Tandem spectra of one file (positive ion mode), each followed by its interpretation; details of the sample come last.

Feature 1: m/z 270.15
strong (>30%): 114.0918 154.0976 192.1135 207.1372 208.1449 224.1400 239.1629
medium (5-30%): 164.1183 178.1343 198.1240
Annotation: Low-mass fragments fit 164.1183 C9H14N3+. Retention 1.9 min.

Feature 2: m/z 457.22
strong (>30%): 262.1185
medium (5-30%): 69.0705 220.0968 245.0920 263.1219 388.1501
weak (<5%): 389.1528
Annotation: Low-mass fragments fit 69.0705 C5H9+. Retention 2.0 min.

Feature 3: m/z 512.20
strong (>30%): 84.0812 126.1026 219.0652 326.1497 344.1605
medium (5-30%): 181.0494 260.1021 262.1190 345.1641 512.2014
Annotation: Reads as metal adduct ion. Retention 2.0 min.

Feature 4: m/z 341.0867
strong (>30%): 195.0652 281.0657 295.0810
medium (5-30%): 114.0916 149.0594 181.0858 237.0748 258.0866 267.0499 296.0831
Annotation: Low-mass fragments fit 114.0916 C6H12NO+. Retention 2.0 min.

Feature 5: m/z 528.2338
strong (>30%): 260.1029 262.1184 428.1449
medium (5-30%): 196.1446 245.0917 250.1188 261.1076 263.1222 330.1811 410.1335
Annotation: No annotation. Retention 2.0 min.

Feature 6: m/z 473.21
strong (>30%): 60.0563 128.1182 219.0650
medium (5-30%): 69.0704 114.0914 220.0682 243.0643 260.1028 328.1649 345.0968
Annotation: Low-mass fragments fit 128.1182 C6H14N3+, 114.0914 C6H12NO+, 69.0704 C5H9+. Retention 2.1 min.

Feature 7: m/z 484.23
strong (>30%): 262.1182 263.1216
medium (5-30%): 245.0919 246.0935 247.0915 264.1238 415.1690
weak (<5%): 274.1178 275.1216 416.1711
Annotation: No annotation. Retention 2.1 min.

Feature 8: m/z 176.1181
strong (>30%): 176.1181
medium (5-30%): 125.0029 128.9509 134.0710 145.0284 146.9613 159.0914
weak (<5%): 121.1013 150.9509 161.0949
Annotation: Low-mass fragments fit 159.0914 C10H11N2+, 134.0710 C7H8N3+. Often a marker: 159.0914 (tryptophan immonium); isomers are possible. Retention 2.1 min.

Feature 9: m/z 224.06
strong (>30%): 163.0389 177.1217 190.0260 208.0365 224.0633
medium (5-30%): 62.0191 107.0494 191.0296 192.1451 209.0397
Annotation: Low-mass fragments fit 107.0494 C7H7O+. Retention 2.1 min.

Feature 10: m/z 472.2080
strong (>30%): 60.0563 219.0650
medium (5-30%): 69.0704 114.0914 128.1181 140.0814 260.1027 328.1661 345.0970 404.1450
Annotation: Low-mass fragments fit 140.0814 C6H10N3O+, 128.1181 C6H14N3+, 114.0914 C6H12NO+, 69.0704 C5H9+. Retention 2.2 min.

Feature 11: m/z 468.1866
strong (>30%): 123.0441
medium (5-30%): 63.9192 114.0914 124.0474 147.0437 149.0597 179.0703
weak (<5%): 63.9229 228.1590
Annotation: Low-mass fragments fit 123.0441 C7H7O2+, 114.0914 C6H12NO+. Retention 2.2 min.

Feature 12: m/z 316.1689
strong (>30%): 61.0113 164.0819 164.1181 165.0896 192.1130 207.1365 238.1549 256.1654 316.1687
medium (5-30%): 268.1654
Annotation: Low-mass fragments fit 164.1181 C9H14N3+. Retention 2.3 min.

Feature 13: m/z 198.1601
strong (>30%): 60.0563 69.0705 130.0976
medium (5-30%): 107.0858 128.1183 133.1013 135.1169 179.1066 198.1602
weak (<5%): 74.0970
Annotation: Low-mass fragments fit 130.0976 C5H12N3O+, 128.1183 C6H14N3+, 107.0858 C8H11+, 69.0705 C5H9+. Retention 2.3 min.

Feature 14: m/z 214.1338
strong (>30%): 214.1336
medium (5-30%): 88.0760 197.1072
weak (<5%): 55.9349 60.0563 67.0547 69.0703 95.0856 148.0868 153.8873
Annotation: Low-mass fragments fit 148.0868 C8H10N3+, 95.0856 C7H11+, 69.0703 C5H9+, 67.0547 C5H7+. Retention 2.4 min.

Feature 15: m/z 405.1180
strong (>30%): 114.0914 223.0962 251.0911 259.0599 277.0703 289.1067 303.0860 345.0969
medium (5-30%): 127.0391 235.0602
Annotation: Low-mass fragments fit 127.0391 C6H7O3+, 114.0914 C6H12NO+. Retention 2.4 min.

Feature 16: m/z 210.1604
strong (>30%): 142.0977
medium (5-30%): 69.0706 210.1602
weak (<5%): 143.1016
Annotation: Low-mass fragments fit 142.0977 C6H12N3O+, 69.0706 C5H9+. Retention 2.4 min.

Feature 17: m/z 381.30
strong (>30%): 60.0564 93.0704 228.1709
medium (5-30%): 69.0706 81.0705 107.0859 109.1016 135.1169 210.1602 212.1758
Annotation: Low-mass fragments fit 109.1016 C8H13+, 107.0859 C8H11+, 93.0704 C7H9+, 81.0705 C6H9+, 69.0706 C5H9+. Retention 2.7 min.

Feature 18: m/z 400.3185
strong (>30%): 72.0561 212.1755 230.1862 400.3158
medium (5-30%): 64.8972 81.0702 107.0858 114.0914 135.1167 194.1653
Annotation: Low-mass fragments fit 114.0914 C6H12NO+, 107.0858 C8H11+, 81.0702 C6H9+. Retention 2.9 min.

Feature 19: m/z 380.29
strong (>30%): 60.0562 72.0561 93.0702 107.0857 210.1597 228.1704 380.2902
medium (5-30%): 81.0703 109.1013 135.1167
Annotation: Low-mass fragments fit 109.1013 C8H13+, 107.0857 C8H11+, 93.0702 C7H9+, 81.0703 C6H9+. Retention 2.9 min.

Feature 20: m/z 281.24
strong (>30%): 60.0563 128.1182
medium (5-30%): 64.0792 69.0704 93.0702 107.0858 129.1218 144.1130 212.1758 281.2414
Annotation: Low-mass fragments fit 69.0704 C5H9+. Retention 2.9 min.

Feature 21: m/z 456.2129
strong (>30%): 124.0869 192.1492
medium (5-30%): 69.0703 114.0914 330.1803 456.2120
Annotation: Low-mass fragments fit 124.0869 C6H10N3+, 114.0914 C6H12NO+, 69.0703 C5H9+. Retention 3.0 min.

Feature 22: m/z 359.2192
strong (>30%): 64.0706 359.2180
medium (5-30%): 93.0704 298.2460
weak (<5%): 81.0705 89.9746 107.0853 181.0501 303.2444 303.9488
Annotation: Low-mass fragments fit 107.0853 C8H11+, 93.0704 C7H9+, 81.0705 C6H9+. Retention 3.0 min.

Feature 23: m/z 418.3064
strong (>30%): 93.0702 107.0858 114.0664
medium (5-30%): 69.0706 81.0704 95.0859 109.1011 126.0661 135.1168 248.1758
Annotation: Low-mass fragments fit 126.0661 C5H8N3O+, 114.0664 C4H8N3O+, 109.1011 C8H13+, 107.0858 C8H11+, 95.0859 C7H11+, 93.0702 C7H9+, 81.0704 C6H9+, 69.0706 C5H9+. Retention 3.1 min.

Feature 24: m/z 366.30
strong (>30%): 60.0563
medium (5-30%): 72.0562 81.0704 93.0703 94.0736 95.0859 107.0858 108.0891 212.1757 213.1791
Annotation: Low-mass fragments fit 107.0858 C8H11+, 95.0859 C7H11+, 93.0703 C7H9+, 81.0704 C6H9+. Retention 3.2 min.

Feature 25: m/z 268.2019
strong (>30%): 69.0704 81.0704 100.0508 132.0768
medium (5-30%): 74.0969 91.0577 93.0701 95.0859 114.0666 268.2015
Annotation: Low-mass fragments fit 114.0666 C4H8N3O+, 100.0508 C3H6N3O+, 95.0859 C7H11+, 93.0701 C7H9+, 81.0704 C6H9+, 74.0969 C4H12N+, 69.0704 C5H9+. Retention 3.2 min.

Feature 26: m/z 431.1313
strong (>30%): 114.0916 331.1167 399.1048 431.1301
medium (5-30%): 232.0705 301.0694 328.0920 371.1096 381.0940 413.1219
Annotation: Low-mass fragments fit 114.0916 C6H12NO+. Retention 3.3 min.

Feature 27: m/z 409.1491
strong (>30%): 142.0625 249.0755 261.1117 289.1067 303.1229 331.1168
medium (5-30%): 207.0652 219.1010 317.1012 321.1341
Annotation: No confident match or formula. Retention 3.4 min.

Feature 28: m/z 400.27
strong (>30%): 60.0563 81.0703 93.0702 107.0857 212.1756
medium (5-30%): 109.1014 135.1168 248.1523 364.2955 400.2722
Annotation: Low-mass fragments fit 109.1014 C8H13+, 107.0857 C8H11+, 93.0702 C7H9+, 81.0703 C6H9+. Retention 3.4 min.

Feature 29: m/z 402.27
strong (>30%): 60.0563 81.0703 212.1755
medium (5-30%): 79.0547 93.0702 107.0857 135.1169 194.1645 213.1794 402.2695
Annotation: Low-mass fragments fit 107.0857 C8H11+, 93.0702 C7H9+, 81.0703 C6H9+, 79.0547 C6H7+. Retention 3.4 min.

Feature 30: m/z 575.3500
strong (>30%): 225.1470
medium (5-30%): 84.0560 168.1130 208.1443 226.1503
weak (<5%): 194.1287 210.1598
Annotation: Low-mass fragments fit 168.1130 C8H14N3O+, 84.0560 C3H6N3+. Retention 3.5 min.

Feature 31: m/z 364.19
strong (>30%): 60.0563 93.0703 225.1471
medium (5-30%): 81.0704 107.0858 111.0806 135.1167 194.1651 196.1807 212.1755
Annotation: Low-mass fragments fit 111.0806 C7H11O+, 107.0858 C8H11+, 93.0703 C7H9+, 81.0704 C6H9+. Retention 3.6 min.

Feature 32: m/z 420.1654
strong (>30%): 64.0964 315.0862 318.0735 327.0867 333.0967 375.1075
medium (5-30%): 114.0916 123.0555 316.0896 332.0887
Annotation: Low-mass fragments fit 123.0555 C6H7N2O+, 114.0916 C6H12NO+. Retention 3.6 min.

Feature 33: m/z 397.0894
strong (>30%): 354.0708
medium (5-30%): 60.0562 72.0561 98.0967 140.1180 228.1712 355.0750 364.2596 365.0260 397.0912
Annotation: Low-mass fragments fit 140.1180 C7H14N3+, 98.0967 C6H12N+. Retention 3.6 min.

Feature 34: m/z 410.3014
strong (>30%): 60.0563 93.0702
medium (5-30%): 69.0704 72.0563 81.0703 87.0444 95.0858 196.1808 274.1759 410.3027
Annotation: Low-mass fragments fit 95.0858 C7H11+, 93.0702 C7H9+, 87.0444 C4H7O2+, 81.0703 C6H9+, 69.0704 C5H9+. Retention 3.6 min.

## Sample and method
Source: Euphorbiaceae
Mass spectrometer: Q-Exactive Plus
Preparation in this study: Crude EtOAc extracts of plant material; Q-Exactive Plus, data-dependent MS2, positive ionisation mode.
This injection: material: plant crude extract; extract: ethyl acetate; method: Q-Exactive Plus, ddMS2, positive mode; setting: New Caledonia
Project: New Caledonian Euphorbiaceae part1
